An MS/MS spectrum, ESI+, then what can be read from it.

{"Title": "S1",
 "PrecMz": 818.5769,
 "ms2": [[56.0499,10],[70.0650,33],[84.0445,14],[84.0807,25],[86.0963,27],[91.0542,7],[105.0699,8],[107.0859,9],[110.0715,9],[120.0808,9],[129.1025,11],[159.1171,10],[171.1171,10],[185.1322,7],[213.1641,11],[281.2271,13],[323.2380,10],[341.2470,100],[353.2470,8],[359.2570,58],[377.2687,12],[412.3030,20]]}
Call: Small ions: 171.1171 C13H15+, 159.1171 C12H15+, 110.0715 C5H8N3+, 107.0859 C8H11+, 105.0699 C8H9+, 91.0542 C7H7+, 86.0963 C5H12N+, 84.0807 C5H10N+, 84.0445 C4H6NO+, 70.0650 C4H8N+, 56.0499 C3H6N+. Often a marker: 86.0963 (leucine or isoleucine immonium), 84.0807 (lysine or pipecolate immonium), 70.0650 (proline immonium); isomers are possible. Retention 347 s.

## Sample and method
Organism or sample type: Mus musculus
Instrument: Q Exactive
Preparation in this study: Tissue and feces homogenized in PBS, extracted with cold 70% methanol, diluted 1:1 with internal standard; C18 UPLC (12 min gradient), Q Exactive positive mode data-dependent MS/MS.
Run details: extract: 70% methanol; material: liver
Study: BAAT knockout mouse metabolome
Keywords: Mouse, bile acid, BAAT
